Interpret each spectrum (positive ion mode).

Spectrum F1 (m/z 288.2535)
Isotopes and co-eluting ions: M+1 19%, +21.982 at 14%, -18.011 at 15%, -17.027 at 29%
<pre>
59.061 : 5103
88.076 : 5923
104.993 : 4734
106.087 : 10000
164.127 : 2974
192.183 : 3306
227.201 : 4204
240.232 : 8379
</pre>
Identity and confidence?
[M+H]+ of C16H33NO3; a weak lead is Lauryl diethanolamide, CCCCCCCCCCCC(=O)N(CCO)CCO or something close to it. It comes off at 4.6 min. Energy setting: 30.

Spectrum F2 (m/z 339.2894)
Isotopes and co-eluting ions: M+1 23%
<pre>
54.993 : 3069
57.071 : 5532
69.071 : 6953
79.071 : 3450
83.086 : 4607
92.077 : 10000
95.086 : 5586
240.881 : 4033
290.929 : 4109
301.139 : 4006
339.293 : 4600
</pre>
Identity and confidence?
Best ion formula, uncertain: C21H39O3+. May be an in-source fragment. Much of the strong signal is not assigned to this ion. It comes off at 5.3 min. Energy setting: 30.

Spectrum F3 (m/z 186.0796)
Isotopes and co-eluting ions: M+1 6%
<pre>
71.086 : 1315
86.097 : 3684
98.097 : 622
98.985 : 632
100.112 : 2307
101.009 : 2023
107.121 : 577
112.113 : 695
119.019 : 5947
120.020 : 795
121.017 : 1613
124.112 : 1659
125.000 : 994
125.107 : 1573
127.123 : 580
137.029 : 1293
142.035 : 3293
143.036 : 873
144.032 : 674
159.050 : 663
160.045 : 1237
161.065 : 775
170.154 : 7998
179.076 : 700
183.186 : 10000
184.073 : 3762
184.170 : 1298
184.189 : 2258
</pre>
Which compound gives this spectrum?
Small ions: 98.097 C6H12N+. It comes off at 3.8 min. Energy setting: 30.

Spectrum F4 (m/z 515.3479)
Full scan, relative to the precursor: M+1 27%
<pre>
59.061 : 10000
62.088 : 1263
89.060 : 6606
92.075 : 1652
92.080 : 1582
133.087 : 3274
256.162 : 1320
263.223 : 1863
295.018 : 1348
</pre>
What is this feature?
Small ions: 133.087 C6H13O3+, 89.060 C4H9O2+. Commonly read as 133.087 (polyethylene glycol unit), 89.060 (polyethylene glycol unit), though other structures fit. It comes off at 4.5 min. Energy setting: 30.

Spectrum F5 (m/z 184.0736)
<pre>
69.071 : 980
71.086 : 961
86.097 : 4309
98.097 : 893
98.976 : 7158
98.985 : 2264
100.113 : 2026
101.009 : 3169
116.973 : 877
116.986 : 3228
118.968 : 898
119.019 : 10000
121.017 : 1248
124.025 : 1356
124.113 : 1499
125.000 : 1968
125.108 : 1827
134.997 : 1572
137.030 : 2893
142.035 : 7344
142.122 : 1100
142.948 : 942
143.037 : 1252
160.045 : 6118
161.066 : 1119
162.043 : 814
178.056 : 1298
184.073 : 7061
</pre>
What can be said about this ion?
Best ion formula, uncertain: C5H15NO4P+. The call may need more than this one scan. Much of the strong signal is not assigned to this ion. The spectrum may be mixed. It comes off at 3.1 min. Energy setting: 30.

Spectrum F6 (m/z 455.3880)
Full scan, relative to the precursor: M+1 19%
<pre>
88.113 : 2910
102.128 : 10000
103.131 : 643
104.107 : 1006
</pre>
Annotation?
Small ions: 104.107 C5H14NO+, 102.128 C6H16N+, 88.113 C5H14N+. It comes off at 3.8 min. Energy setting: 30.

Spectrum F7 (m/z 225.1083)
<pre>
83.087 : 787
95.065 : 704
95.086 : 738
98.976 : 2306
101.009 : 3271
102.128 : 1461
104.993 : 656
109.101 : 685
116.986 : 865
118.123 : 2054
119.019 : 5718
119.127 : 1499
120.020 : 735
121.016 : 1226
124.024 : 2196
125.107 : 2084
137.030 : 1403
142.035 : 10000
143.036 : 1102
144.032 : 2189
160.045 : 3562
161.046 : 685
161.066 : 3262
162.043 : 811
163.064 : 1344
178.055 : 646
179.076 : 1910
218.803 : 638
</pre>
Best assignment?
Small ions: 109.101 C8H13+, 95.086 C7H11+. The spectrum may be mixed. It comes off at 4.0 min. Energy setting: 30.

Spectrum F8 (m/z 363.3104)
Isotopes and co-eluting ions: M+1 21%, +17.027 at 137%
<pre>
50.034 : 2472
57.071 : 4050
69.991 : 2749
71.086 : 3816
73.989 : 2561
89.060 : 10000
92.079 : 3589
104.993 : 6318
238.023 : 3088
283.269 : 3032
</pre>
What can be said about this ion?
Best ion formula, uncertain: C20H43O5+. Much of the strong signal is not assigned to this ion. It comes off at 4.5 min. Energy setting: 30.

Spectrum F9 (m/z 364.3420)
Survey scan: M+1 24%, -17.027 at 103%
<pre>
56.994 : 1637
57.071 : 4749 C4H9+
71.086 : 4219 C5H11+
89.060 : 10000
92.076 : 3733
104.993 : 4270
132.138 : 6455
133.087 : 2130
151.097 : 2576 C6H15O4+
156.847 : 2144
224.123 : 1899
</pre>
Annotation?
Best ion formula, uncertain: C20H46NO4+. Estimated probability 0.73. It comes off at 5.4 min. Energy setting: 30.

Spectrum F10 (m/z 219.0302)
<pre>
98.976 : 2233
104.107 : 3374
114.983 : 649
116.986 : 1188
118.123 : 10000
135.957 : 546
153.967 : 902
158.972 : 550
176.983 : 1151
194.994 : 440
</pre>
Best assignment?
Unassigned. The spectrum may be mixed. It comes off at 4.1 min. Energy setting: 30.

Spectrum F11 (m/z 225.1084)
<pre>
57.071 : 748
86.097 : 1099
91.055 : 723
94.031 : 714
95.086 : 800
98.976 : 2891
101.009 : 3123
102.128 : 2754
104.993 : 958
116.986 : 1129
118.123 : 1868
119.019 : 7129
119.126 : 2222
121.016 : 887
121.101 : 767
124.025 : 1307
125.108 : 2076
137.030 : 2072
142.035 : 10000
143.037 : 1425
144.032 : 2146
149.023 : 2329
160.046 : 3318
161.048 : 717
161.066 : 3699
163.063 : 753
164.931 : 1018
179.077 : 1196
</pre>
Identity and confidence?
Small ions: 95.086 C7H11+, 91.055 C7H7+. The spectrum may be mixed. It comes off at 4.5 min. Energy setting: 30.

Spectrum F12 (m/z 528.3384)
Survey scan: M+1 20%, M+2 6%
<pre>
59.983 : 1843
65.027 : 2034
85.029 : 10000 C4H5O2+
97.029 : 2457 C5H5O2+
145.050 : 5786 C6H9O4+
243.202 : 2236
525.479 : 2485
</pre>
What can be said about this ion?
Best ion formula, uncertain: C24H50NO11+. Likely class: Fatty Acyls. Estimated probability 0.89. It comes off at 4.2 min. Energy setting: 30.

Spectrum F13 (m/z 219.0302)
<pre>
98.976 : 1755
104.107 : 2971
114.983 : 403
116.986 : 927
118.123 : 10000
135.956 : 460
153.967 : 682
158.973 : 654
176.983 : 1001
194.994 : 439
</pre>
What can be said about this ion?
Not annotated. The spectrum may be mixed. It comes off at 4.8 min. Energy setting: 30.

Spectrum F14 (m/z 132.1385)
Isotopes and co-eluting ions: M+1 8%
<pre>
58.066 : 615 C3H8N+
72.082 : 3213 C4H10N+
86.097 : 5190 C5H12N+
87.100 : 303
88.113 : 472 C5H14N+
90.092 : 5088 C4H12NO+
91.095 : 252
100.113 : 579 C6H14N+
114.128 : 346 C7H16N+
115.136 : 500
130.159 : 355
132.138 : 10000 C7H18NO+ (precursor)
</pre>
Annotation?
Ion C7H18NO+, likely [M+H]+ of C7H17NO; structure open. Likely class: Organonitrogen compounds. Estimated probability 0.79. It comes off at 3.2 min. Energy setting: 30.
Ranked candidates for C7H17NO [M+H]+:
0.13 N-methyl-N-propylpropan-1-amine oxide, CCC[N+](C)([O-])CCC (in silico)
0.87 other

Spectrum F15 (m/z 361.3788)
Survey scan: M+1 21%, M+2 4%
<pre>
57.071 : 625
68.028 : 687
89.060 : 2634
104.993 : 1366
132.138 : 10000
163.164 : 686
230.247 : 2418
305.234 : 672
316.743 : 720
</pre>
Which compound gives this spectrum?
Small ions: 132.138 C7H18NO+, 89.060 C4H9O2+. Commonly read as 89.060 (polyethylene glycol unit), though other structures fit. It comes off at 5.4 min. Energy setting: 30.

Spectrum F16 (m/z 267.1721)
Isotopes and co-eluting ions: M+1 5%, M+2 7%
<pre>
57.071 : 613 C4H9+
64.952 : 556
67.055 : 698 C5H7+
92.076 : 1158
92.081 : 827
95.086 : 1202 C7H11+
98.985 : 10000 H4O4P+
104.993 : 3452
132.138 : 627
150.880 : 597
155.047 : 778 C4H12O4P+
156.046 : 620
</pre>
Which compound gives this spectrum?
[M+H]+ of C12H27O4P; best candidate, uncertain: Tributyl phosphate, CCCCOP(=O)(OCCCC)OCCCC. Likely class: Organic phosphoric acids and derivatives. Estimated probability 0.64. It comes off at 4.5 min. Energy setting: 30.
Ranked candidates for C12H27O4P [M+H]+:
0.64 Tributyl phosphate, CCCCOP(=O)(OCCCC)OCCCC
0.06 Triisobutyl phosphate, CC(C)COP(=O)(OCC(C)C)OCC(C)C
0.30 other

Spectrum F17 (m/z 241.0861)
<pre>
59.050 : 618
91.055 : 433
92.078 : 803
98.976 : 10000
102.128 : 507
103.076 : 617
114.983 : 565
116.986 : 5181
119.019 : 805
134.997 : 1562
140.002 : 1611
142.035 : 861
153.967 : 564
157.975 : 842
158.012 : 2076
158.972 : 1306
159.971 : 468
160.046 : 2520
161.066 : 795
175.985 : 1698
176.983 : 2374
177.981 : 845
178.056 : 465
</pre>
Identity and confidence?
Small ions: 103.076 C5H11O2+, 102.128 C6H16N+. The spectrum may be mixed. It comes off at 4.8 min. Energy setting: 30.

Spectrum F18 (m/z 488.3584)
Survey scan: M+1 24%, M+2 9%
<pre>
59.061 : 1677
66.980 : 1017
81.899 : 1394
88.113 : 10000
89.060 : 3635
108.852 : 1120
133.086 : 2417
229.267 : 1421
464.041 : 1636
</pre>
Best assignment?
Small ions: 133.086 C6H13O3+, 89.060 C4H9O2+, 88.113 C5H14N+. Commonly read as 133.086 (polyethylene glycol unit), 89.060 (polyethylene glycol unit), though other structures fit. Formula candidates: C26H50NO7+ 0.50. It comes off at 5.0 min. Energy setting: 30.

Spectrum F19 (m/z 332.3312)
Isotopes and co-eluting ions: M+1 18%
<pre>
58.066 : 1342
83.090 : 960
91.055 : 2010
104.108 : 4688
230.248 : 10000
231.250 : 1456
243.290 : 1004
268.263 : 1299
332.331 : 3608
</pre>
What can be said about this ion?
Small ions: 104.108 C5H14NO+, 91.055 C7H7+. Commonly read as 104.108 (choline), 91.055 (benzyl or tropylium), though other structures fit. It comes off at 5.1 min. Energy setting: 30.

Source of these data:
Organism or sample type: Homo sapiens
MS platform: Thermo Q Exactive Orbitrap
Material: cultured cells
Strain: THP1
Genotype: IFITM3 overexpression
Run details: group: THP1 Oe-IFITM3; chromatography: Reversed phase; ACQUITY UPLC HSS T3 (150 x 2.1mm,1.8um)
Data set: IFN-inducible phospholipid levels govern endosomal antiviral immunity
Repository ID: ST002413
